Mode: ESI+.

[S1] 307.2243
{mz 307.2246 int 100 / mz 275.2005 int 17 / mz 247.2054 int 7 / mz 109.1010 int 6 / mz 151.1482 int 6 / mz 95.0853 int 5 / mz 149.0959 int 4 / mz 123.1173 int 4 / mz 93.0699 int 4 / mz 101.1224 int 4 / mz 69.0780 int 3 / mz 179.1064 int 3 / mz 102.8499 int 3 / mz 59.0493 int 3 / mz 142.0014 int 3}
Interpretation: Fragments with one fitting formula: 151.1482 C11H19+, 123.1173 C9H15+, 109.1010 C8H13+, 95.0853 C7H11+, 93.0699 C7H9+. RT 1394 s.

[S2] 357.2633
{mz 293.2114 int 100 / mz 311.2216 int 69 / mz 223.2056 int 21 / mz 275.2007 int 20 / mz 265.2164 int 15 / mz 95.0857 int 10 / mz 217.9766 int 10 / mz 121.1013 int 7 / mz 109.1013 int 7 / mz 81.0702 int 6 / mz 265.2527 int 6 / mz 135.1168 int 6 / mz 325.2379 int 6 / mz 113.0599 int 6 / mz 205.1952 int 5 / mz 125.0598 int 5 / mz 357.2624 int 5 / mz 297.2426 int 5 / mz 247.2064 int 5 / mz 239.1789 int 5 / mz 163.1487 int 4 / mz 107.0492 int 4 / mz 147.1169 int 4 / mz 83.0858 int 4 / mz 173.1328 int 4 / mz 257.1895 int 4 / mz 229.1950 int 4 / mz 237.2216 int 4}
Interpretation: Likely formula C20H36O5 ([M+H]+, ion C20H37O5+). (p = 0.85). RT 1395 s.

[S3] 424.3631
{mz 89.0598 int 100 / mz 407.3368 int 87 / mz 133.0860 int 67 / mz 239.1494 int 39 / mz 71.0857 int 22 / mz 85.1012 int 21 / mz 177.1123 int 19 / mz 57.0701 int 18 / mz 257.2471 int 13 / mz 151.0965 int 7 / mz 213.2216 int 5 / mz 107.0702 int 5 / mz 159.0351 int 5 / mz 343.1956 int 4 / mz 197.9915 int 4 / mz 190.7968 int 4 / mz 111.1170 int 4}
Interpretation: Likely Laureth-5, CCCCCCCCCCCCOCCOCCOCCOCCOCCO or a close isomer (C22H46O6, [M+NH4]+). (p = 0.75). RT 1396 s.
Ranked candidates for C22H46O6 [M+NH4]+: Laureth-5, CCCCCCCCCCCCOCCOCCOCCOCCOCCO, p=0.75 | something else, p=0.25

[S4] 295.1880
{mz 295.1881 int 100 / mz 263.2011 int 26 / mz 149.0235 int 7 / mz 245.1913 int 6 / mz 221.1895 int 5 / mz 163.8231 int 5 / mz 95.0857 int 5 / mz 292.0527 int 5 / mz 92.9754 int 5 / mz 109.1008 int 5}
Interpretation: Tentative composition C15H28NaO4+. This ion alone may not settle the call. RT 1398 s.

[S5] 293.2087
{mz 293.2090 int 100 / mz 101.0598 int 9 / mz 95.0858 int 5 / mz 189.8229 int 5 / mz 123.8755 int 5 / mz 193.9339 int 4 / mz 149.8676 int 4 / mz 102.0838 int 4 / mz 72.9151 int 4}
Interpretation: Ion formula C16H30NaO3+; adduct and structure open. This ion alone may not settle the call. RT 1398 s.

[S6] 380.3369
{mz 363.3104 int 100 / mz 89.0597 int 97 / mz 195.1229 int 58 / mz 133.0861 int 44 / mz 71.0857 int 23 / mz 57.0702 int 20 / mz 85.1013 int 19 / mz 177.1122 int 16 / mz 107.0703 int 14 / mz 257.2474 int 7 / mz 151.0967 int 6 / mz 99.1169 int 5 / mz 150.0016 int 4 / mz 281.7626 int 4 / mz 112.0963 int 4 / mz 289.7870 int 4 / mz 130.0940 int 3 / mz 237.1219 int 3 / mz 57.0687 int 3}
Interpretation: Likely 3,6,9,12-Tetraoxatetracosan-1-ol, CCCCCCCCCCCCOCCOCCOCCOCCO or a close isomer (C20H42O5, [M+NH4]+). Class: Organooxygen compounds. (p = 0.81). RT 1399 s.
Ranked candidates for C20H42O5 [M+NH4]+: 3,6,9,12-Tetraoxatetracosan-1-ol, CCCCCCCCCCCCOCCOCCOCCOCCO, p=0.81 | 2-[2-[2-[2-(3-methylundecoxy)ethoxy]ethoxy]ethoxy]ethanol, CCCCCCCCC(C)CCOCCOCCOCCOCCO, p=0.06 | something else, p=0.13

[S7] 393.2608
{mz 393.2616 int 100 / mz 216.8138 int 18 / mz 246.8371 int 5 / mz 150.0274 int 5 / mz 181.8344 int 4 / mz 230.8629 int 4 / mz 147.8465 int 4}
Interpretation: Ion formula C21H38NaO5+; adduct and structure open. This ion alone may not settle the call. RT 1400 s.

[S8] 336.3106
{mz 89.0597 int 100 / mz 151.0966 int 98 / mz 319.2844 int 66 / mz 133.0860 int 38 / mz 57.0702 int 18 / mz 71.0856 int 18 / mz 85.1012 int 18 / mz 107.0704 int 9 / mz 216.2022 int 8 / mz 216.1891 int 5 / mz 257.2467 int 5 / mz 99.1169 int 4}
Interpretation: Tentatively Triethylene Glycol Monododecyl Ether, CCCCCCCCCCCCOCCOCCOCCO or a related isomer (C18H38O4, [M+NH4]+). (p = 0.58). RT 1401 s.
Ranked candidates for C18H38O4 [M+NH4]+: Triethylene Glycol Monododecyl Ether, CCCCCCCCCCCCOCCOCCOCCO, p=0.58 | 2-[2-[2-(10-methylundecoxy)ethoxy]ethoxy]ethanol, CC(C)CCCCCCCCCOCCOCCOCCO, p=0.06 | 2-[2-[2-(3-methylundecoxy)ethoxy]ethoxy]ethanol, CCCCCCCCC(C)CCOCCOCCOCCO, p=0.05 | 2-[2-[2-(9-methylundecoxy)ethoxy]ethoxy]ethanol, CCC(C)CCCCCCCCOCCOCCOCCO, p=0.04 | 2-[2-[2-(5-methylundecoxy)ethoxy]ethoxy]ethanol, CCCCCCC(C)CCCCOCCOCCOCCO, p=0.03 | something else, p=0.24

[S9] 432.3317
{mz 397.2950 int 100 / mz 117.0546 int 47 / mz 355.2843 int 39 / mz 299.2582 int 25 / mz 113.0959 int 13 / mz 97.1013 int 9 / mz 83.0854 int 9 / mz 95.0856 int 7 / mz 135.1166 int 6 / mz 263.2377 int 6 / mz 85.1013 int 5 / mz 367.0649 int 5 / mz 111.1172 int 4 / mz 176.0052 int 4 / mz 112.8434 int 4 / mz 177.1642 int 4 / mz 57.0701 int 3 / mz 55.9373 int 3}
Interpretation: Tentative composition C23H46NO6+. RT 1402 s.

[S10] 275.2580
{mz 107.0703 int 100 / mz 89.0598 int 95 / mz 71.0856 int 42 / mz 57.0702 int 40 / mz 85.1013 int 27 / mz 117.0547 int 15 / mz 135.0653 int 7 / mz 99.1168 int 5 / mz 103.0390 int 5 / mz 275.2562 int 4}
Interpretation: Likely 2-(2-dodecoxyethoxy)ethanol, CCCCCCCCCCCCOCCOCCO or a close isomer (C16H34O3, [M+H]+). (p = 0.75). RT 1403 s.
Ranked candidates for C16H34O3 [M+H]+: 2-(2-dodecoxyethoxy)ethanol, CCCCCCCCCCCCOCCOCCO, p=0.75 | something else, p=0.25

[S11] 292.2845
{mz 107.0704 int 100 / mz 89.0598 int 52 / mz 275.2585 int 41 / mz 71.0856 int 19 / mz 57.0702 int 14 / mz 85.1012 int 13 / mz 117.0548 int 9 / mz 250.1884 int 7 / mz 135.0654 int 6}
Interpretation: Tentatively 2-(2-dodecoxyethoxy)ethanol, CCCCCCCCCCCCOCCOCCO or a related isomer (C16H34O3, [M+NH4]+). Class: Organooxygen compounds. (p = 0.55). RT 1404 s.
Ranked candidates for C16H34O3 [M+NH4]+: 2-(2-dodecoxyethoxy)ethanol, CCCCCCCCCCCCOCCOCCO, p=0.55 | something else, p=0.45

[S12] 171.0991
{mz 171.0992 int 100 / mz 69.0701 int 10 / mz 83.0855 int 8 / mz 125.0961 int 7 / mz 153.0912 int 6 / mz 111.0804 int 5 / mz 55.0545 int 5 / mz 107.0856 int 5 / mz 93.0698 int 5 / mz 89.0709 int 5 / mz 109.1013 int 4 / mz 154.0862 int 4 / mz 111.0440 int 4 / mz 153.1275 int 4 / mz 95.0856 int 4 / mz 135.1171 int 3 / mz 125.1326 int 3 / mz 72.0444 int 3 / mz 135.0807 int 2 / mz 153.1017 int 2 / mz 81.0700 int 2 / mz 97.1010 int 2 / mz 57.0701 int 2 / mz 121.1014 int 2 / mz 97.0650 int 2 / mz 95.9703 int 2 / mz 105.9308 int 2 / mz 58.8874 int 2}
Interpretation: Fragments with one fitting formula: 111.0440 C6H7O2+, 97.0650 C6H9O+, 57.0701 C4H9+. RT 1407 s.

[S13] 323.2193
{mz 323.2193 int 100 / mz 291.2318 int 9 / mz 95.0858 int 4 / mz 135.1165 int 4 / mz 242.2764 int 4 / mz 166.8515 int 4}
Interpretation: Ion formula C17H32NaO4+; adduct and structure open. This ion alone may not settle the call. RT 1407 s.

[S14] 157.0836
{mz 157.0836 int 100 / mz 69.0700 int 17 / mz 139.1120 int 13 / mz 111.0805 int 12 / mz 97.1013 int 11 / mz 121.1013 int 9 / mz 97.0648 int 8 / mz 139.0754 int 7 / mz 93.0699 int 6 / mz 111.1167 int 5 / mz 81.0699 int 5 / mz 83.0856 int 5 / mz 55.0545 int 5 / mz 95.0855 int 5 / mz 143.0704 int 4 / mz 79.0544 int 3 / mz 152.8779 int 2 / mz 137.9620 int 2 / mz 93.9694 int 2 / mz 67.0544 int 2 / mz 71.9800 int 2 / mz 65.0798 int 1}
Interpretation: Likely formula C6H14O3 ([M+Na]+, ion C6H14NaO3+). RT 1408 s.

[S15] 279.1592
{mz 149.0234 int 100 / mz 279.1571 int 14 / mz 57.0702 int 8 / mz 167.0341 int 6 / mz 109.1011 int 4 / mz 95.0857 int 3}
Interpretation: Tentatively MEHP, CCCCC(CC)COC(=O)c1ccccc1C(=O)O or a related isomer (C16H22O4, [M+H]+). (p = 0.65). RT 1409 s.
Ranked candidates for C16H22O4 [M+H]+: MEHP, CCCCC(CC)COC(=O)c1ccccc1C(=O)O, p=0.32 | Octyl hydrogen phthalate, CCCCCCCCOC(=O)c1ccccc1C(=O)O, p=0.04 | something else, p=0.64

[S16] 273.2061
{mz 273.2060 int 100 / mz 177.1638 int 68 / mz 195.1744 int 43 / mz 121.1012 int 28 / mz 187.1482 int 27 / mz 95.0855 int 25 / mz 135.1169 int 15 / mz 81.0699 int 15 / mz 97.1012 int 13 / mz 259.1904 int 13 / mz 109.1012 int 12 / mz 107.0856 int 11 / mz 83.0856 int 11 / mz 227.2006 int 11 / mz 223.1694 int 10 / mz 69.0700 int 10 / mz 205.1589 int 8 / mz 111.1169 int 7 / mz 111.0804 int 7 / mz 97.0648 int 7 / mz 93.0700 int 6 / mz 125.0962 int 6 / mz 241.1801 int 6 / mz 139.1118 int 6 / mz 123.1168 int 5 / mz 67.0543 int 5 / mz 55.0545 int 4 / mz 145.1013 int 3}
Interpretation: Tentatively 14-methoxy-14-oxotetradecanoic acid, COC(=O)CCCCCCCCCCCCC(=O)O or a related isomer (C15H28O4, [M+H]+). (p = 0.52). RT 1409 s.
Ranked candidates for C15H28O4 [M+H]+: 14-methoxy-14-oxotetradecanoic acid, COC(=O)CCCCCCCCCCCCC(=O)O, p=0.32 | Pentadecanedioic acid, O=C(O)CCCCCCCCCCCCCC(=O)O, p=0.06 | something else, p=0.62

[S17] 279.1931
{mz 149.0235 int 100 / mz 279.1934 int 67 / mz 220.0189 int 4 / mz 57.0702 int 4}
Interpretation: Ion formula C15H28NaO3+; adduct and structure open. This ion alone may not settle the call. RT 1411 s.

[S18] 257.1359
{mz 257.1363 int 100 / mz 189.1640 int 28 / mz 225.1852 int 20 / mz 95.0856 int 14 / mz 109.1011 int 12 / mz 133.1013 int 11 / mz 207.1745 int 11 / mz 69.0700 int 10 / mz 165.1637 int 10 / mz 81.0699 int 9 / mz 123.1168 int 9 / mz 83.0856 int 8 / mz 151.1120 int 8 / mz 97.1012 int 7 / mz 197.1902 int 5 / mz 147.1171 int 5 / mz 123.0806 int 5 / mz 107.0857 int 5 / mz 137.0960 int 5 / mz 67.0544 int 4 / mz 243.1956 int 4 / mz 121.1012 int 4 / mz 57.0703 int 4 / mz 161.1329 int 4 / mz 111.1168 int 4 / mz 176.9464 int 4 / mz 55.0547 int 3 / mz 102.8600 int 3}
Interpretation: Fragments with one fitting formula: 133.1013 C10H13+, 95.0856 C7H11+, 83.0856 C6H11+, 81.0699 C6H9+, 69.0700 C5H9+. RT 1412 s.

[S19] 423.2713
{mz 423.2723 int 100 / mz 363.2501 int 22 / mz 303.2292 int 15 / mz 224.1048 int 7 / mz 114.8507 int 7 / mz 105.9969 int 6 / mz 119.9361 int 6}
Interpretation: Likely formula C22H40O6 ([M+Na]+, ion C22H40NaO6+). (p = 0.88). RT 1413 s.

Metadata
Source given for the study: environmental samples
Method: laboratory 24
Material: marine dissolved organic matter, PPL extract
Extract: PPL solid-phase extraction
Study: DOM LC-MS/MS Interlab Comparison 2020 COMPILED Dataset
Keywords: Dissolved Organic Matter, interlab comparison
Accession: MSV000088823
